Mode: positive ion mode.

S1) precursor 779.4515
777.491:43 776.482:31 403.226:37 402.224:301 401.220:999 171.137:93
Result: [2M+Na]+ of C24H30N2O2; best candidate, uncertain: N-[(5-benzamido-1,3,3-trimethylcyclohexyl)methyl]benzamide, CC1(C)CC(NC(=O)c2ccccc2)CC(C)(CNC(=O)c2ccccc2)C1. Another ion of the same compound would help confirm this. (p = 0.58). Eluted at 342 s.
Assigned peaks: m/z 171.137 C10H19O2+

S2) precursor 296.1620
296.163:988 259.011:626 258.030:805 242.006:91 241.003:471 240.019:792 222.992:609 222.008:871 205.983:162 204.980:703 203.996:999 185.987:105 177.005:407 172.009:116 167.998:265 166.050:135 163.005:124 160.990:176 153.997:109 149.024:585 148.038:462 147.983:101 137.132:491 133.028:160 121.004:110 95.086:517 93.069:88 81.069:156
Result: Small ions: 137.132 C10H17+, 95.086 C7H11+, 81.069 C6H9+. Eluted at 291 s.

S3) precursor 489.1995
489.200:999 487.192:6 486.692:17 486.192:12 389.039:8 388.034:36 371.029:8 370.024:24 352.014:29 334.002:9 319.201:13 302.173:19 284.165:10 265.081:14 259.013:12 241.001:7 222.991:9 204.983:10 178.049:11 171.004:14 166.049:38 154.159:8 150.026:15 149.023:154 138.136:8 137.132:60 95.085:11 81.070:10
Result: C26H30N2NaO6+; most likely C26H30N2O6 as [M+Na]+. No structure assigned. Another ion of the same compound would help confirm this. (p = 0.87). Eluted at 291 s.
Assigned peaks: m/z 81.070 C6H9+ | m/z 95.085 C7H11+ | m/z 137.132 C10H17+ | m/z 149.023 C8H5O3+ | m/z 154.159 C10H20N+ | m/z 166.049 C8H8NO3+ | m/z 178.049 C9H8NO3+ | m/z 284.165 C18H22NO2+ | m/z 302.173 C16H25NNaO3+ | m/z 319.201 C18H27N2O3+

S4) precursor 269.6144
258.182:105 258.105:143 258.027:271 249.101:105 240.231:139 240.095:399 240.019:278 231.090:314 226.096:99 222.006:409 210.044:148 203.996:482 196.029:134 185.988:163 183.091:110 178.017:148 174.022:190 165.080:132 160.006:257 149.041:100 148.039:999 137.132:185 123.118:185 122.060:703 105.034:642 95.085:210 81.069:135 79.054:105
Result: No annotation. Eluted at 314 s.

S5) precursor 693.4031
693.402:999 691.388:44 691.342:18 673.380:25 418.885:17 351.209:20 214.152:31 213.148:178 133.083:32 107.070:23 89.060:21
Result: Small ions: 107.070 C4H11O3+, 89.060 C4H9O2+. Eluted at 308 s.

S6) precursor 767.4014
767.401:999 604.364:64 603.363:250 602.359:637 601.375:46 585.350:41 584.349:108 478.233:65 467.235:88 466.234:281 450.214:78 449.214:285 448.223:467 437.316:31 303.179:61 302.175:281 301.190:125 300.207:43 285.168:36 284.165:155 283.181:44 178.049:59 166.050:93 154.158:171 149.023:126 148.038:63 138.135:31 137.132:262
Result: C44H55N4O8+; most likely C44H54N4O8 as [M+H]+. No structure assigned. (p = 0.81). Eluted at 340 s.
Assigned peaks: m/z 137.132 C10H17+ | m/z 148.038 C8H6NO2+ | m/z 149.023 C8H5O3+ | m/z 154.158 C10H20N+ | m/z 166.050 C8H8NO3+ | m/z 178.049 C9H8NO3+ | m/z 283.181 C18H23N2O+ | m/z 284.165 C18H22NO2+ | m/z 300.207 C18H26N3O+ | m/z 301.190 C18H25N2O2+ | m/z 302.175 C18H24NO3+ | m/z 437.316 C28H41N2O2+ | m/z 448.223 C26H30N3O4+ | m/z 449.214 C22H31N3O7+• | m/z 450.214 C23H32NO8+ | m/z 466.234 C26H32N3O5+ | m/z 478.233 C27H32N3O5+ | m/z 584.349 C36H46N3O4+ | m/z 602.359 C36H48N3O5+ | m/z 767.401 precursor

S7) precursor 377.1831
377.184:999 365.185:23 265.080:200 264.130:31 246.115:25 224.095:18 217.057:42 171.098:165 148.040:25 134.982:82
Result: Ion formula probably C21H26N2NaO3+. Another ion of the same compound would help confirm this. Eluted at 337 s.

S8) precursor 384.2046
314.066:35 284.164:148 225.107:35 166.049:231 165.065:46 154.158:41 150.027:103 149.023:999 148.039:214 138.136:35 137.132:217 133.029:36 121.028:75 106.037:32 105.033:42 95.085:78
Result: Small ions: 137.132 C10H17+, 95.085 C7H11+. Eluted at 340 s.

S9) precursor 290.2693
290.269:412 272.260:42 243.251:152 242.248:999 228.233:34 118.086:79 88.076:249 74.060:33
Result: Ion formula probably C16H36NO3+. (p = 0.50). Eluted at 321 s.
Chance of each structure for C16H36NO3 [M]+: dodecyl-hydroxy-bis(2-hydroxyethyl)azanium, CCCCCCCCCCCC[N+](O)(CCO)CCO 43% | other 57%
Assigned peaks: m/z 88.076 C4H10NO+ | m/z 118.086 C5H12NO2+ | m/z 242.248 C15H32NO+ | m/z 290.269 precursor

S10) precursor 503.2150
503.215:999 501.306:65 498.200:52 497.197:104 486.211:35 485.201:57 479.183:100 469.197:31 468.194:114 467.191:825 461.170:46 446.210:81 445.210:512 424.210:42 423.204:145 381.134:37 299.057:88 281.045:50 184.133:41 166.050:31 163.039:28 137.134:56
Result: Ion formula C27H32N2NaO6+; adduct and structure open. Another ion of the same compound would help confirm this. Eluted at 322 s.

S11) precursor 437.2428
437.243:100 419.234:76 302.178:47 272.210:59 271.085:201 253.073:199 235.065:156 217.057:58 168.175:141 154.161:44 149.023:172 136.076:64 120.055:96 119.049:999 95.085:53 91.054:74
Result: Formula candidates: C26H33N2O4+ 0.40. Small ions: 136.076 C8H10NO+, 120.055 C6H6N3+, 95.085 C7H11+, 91.054 C7H7+. Eluted at 320 s.

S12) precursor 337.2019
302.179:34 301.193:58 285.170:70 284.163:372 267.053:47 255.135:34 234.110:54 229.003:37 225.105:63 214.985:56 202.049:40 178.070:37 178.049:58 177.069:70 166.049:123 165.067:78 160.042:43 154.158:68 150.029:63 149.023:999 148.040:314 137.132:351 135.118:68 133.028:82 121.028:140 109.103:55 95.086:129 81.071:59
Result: Formula candidates: C19H29O5+ 0.23. Small ions: 137.132 C10H17+. Eluted at 333 s.

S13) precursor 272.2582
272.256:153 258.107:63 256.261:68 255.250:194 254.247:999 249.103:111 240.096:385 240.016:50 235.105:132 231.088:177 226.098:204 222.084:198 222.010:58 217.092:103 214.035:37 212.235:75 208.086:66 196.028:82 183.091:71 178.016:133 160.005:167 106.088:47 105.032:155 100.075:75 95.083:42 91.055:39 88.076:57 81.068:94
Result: Ion formula probably C16H34NO2+. This scan alone may not settle the call. Some main peaks are unassigned, so the spectrum may be mixed. Eluted at 325 s.

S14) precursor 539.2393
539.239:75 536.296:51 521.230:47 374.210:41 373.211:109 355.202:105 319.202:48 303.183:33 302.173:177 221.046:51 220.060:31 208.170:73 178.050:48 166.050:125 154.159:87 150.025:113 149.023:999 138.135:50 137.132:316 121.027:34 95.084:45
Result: C29H35N2O8+; most likely C29H34N2O8 as [M+H]+. No structure assigned. (p = 0.82). Eluted at 290 s.
Assigned peaks: m/z 95.084 C7H11+ | m/z 137.132 C10H17+ | m/z 149.023 C8H5O3+ | m/z 154.159 C10H20N+ | m/z 166.050 C8H8NO3+ | m/z 178.050 C9H8NO3+ | m/z 208.170 C13H22NO+ | m/z 319.202 C18H27N2O3+ | m/z 355.202 C21H27N2O3+ | m/z 373.211 C21H29N2O4+ | m/z 374.210 C25H28NO2+ | m/z 521.230 C29H33N2O7+ | m/z 539.239 precursor

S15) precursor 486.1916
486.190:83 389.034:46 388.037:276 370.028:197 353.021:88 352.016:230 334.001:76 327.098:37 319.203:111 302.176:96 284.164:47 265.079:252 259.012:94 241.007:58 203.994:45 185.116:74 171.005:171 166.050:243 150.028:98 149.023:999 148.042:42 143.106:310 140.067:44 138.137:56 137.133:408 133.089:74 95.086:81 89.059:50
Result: Small ions: 137.133 C10H17+, 89.059 C4H9O2+. Eluted at 293 s.

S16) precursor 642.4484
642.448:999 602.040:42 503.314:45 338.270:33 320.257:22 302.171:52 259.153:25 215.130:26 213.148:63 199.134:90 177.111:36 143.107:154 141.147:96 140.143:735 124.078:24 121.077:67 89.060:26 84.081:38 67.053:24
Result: Small ions: 143.107 C8H15O2+, 140.143 C9H18N+, 84.081 C5H10N+. Eluted at 302 s.

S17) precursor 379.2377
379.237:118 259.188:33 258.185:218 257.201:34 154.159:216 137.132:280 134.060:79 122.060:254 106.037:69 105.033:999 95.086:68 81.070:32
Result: [M+H]+ of C24H30N2O2; best candidate, uncertain: N-[(5-benzamido-1,3,3-trimethylcyclohexyl)methyl]benzamide, CC1(C)CC(NC(=O)c2ccccc2)CC(C)(CNC(=O)c2ccccc2)C1. (p = 0.65). Eluted at 340 s.
Chance of each structure for C24H30N2O2 [M+H]+: N-[(5-benzamido-1,3,3-trimethylcyclohexyl)methyl]benzamide, CC1(C)CC(NC(=O)c2ccccc2)CC(C)(CNC(=O)c2ccccc2)C1 65% | N-[4-(2-benzamidopropan-2-yl)-1-methylcyclohexyl]benzamide, CC1(NC(=O)c2ccccc2)CCC(C(C)(C)NC(=O)c2ccccc2)CC1 4% | other 31%
Assigned peaks: m/z 95.086 C7H11+ | m/z 105.033 C7H5O+ | m/z 122.060 C7H8NO+ | m/z 134.060 C8H8NO+ | m/z 137.132 C10H17+ | m/z 154.159 C10H20N+ | m/z 258.185 C17H24NO+ | m/z 379.237 precursor

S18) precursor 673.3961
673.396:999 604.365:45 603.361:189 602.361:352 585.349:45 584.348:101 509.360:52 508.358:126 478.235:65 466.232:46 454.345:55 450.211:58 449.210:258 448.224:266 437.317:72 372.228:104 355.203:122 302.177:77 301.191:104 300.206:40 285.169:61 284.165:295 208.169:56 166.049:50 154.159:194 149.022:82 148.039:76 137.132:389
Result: Ion formula probably C39H53N4O6+. (p = 0.64). Eluted at 333 s.
Assigned peaks: m/z 137.132 C10H17+ | m/z 148.039 C8H6NO2+ | m/z 149.022 C8H5O3+ | m/z 154.159 C10H20N+ | m/z 166.049 C8H8NO3+ | m/z 208.169 C13H22NO+ | m/z 284.165 C18H22NO2+ | m/z 300.206 C18H26N3O+ | m/z 301.191 C18H25N2O2+ | m/z 302.177 C21H22N2+• | m/z 355.203 C21H27N2O3+ | m/z 372.228 C21H30N3O3+ | m/z 437.317 C28H41N2O2+ | m/z 448.224 C26H30N3O4+ | m/z 454.345 C30H46O3+• | m/z 466.232 C26H32N3O5+ | m/z 478.235 C29H34O6+• | m/z 508.358 C36H46NO+ | m/z 584.348 C36H46N3O4+ | m/z 673.396 precursor

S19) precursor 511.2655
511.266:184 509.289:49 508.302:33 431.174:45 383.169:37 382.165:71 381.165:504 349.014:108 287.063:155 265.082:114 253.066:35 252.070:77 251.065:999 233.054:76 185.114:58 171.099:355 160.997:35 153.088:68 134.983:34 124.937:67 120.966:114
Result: Ion formula probably C21H45NaO10P+. (p = 0.52). Eluted at 326 s.
Chance of each structure for C21H45O10P [M+Na]+: tris[3-(3-methoxypropoxy)propyl] phosphate, COCCCOCCCOP(=O)(OCCCOCCCOC)OCCCOCCCOC 8% | tris[2-(2-propoxyethoxy)ethyl] phosphate, CCCOCCOCCOP(=O)(OCCOCCOCCC)OCCOCCOCCC 6% | COCC(C)OCC(C)OP(=O)(OC(C)COC(C)COC)OC(C)COC(C)COC (in silico) 3% | other 83%
Assigned peaks: m/z 153.088 C7H14NaO2+ | m/z 171.099 C7H16NaO3+ | m/z 185.114 C8H18NaO3+ | m/z 233.054 C7H15NaO5P+ | m/z 251.065 C7H17NaO6P+ | m/z 265.082 C8H19NaO6P+ | m/z 381.165 C14H31NaO8P+ | m/z 511.266 precursor

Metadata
Source given for the study: Marine Sediment
Acquired on: impact
Study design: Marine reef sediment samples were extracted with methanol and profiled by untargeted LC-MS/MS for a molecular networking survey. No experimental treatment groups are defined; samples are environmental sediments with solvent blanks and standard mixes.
Extract: 50% methanol
Method: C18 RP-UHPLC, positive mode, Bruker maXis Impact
Material: marine reef sediment
Data set: SEED Sediment Samples Dec 2018
